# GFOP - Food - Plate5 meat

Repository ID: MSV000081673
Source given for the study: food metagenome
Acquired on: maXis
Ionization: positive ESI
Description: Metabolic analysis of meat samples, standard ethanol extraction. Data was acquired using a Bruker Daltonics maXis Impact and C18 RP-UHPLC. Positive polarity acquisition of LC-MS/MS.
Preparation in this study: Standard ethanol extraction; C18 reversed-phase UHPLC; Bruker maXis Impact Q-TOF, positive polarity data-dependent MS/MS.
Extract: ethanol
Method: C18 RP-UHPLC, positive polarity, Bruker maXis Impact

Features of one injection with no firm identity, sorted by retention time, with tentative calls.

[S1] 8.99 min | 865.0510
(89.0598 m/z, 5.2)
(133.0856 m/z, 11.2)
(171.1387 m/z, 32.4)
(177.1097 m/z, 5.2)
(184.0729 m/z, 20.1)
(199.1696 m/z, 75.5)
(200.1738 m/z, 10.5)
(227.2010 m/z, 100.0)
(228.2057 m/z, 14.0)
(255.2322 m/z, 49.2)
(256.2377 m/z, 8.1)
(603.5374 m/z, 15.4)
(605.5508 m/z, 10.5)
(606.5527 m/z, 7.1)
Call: Low-mass fragments fit 171.1387 C10H19O2+, 89.0598 C4H9O2+.

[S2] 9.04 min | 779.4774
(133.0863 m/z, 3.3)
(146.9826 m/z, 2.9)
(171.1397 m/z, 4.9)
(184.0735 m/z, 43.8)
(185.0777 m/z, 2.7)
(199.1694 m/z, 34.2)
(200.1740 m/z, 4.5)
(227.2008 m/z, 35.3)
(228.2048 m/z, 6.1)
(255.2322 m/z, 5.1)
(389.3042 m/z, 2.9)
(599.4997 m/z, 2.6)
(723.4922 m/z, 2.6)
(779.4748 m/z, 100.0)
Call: Not annotated.

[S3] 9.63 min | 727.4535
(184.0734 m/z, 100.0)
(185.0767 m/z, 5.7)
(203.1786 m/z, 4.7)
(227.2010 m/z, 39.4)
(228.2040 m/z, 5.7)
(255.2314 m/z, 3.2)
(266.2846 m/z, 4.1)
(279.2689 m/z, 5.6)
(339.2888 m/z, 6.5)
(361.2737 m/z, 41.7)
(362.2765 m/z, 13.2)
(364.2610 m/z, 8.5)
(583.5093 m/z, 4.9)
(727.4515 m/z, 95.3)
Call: Ranked ion formulas (unconfirmed): C41H63N2O9+, score 0.16.

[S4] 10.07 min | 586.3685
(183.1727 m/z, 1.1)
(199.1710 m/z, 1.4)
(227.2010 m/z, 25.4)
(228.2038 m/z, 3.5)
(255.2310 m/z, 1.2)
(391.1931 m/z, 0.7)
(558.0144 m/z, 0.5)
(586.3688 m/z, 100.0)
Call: Ranked ion formulas (unconfirmed): C33H52N3O4S+, score 0.16.

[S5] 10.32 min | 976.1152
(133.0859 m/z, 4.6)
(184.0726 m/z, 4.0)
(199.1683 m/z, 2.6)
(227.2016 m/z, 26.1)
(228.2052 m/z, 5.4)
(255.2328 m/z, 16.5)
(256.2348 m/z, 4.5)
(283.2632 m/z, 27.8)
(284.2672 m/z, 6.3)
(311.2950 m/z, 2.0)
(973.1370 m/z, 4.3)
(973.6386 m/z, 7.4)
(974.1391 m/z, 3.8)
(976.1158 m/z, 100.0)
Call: No confident match or formula.

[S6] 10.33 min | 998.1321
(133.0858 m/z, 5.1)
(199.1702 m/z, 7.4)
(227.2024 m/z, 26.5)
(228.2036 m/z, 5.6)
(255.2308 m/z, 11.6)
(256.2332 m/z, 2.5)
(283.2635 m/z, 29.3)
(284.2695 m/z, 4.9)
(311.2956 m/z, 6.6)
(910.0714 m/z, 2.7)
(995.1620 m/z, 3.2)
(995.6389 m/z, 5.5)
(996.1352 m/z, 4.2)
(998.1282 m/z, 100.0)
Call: Unknown.

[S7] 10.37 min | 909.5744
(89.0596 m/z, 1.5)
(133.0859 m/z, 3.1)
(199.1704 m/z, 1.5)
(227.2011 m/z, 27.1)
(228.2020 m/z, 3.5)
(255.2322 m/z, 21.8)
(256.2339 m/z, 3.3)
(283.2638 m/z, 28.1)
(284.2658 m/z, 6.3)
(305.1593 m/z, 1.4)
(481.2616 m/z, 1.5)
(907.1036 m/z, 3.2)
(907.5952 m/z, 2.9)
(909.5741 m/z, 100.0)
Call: Low-mass fragments fit 89.0596 C4H9O2+.

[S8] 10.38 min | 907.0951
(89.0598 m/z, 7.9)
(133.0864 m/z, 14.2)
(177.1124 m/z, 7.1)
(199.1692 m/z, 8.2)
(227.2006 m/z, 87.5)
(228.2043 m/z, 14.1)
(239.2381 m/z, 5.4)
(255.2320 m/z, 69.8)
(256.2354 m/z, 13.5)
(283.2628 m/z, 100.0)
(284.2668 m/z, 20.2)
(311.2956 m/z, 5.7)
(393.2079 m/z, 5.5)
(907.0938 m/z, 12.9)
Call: Low-mass fragments fit 89.0598 C4H9O2+.

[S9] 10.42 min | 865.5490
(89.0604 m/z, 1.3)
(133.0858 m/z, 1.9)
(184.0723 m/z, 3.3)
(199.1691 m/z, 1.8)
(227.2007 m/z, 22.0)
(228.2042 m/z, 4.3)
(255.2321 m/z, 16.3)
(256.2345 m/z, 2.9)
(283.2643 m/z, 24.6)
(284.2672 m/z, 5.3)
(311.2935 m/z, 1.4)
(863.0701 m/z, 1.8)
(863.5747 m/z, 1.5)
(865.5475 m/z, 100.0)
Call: Low-mass fragments fit 89.0604 C4H9O2+.

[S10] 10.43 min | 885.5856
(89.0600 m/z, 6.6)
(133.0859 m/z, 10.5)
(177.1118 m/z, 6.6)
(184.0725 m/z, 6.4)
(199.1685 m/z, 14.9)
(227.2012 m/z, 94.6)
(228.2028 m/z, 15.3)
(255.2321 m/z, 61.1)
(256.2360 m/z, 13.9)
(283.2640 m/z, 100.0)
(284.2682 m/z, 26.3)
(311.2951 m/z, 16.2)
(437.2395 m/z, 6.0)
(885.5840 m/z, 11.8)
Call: Low-mass fragments fit 89.0600 C4H9O2+.

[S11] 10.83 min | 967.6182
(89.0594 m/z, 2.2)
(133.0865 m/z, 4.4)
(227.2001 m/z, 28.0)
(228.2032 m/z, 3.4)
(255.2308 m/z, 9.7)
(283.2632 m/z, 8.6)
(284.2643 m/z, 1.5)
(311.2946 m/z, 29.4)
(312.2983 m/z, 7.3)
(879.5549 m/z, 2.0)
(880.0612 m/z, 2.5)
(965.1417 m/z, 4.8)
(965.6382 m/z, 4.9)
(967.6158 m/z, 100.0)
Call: Low-mass fragments fit 89.0594 C4H9O2+.

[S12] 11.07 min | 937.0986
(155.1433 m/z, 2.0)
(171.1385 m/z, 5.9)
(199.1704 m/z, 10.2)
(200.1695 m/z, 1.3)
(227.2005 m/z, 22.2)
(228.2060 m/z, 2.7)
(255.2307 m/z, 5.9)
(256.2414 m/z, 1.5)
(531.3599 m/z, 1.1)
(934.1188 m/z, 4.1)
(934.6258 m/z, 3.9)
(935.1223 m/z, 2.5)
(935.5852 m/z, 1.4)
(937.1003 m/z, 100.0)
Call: Low-mass fragments fit 171.1385 C10H19O2+, 155.1433 C10H19O+.

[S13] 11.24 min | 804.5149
(146.9803 m/z, 30.5) "C3HNO6+•"
(184.0736 m/z, 31.3)
(199.1691 m/z, 5.0) "C12H23O2+"
(227.2002 m/z, 22.1) "C14H27O2+"
(601.5271 m/z, 26.2)
(623.4976 m/z, 36.9)
(624.4902 m/z, 8.2)
(627.5264 m/z, 5.2)
(747.4928 m/z, 42.9) "C41H73NaO8P+ loss of C2H3NO"
(748.4979 m/z, 18.5)
(751.5403 m/z, 5.0)
(802.0222 m/z, 6.1)
(802.8527 m/z, 8.1)
(804.5204 m/z, 100.0) "C43H76NNaO9P+ precursor"
Call: Tentative composition C43H76NNaO9P+.
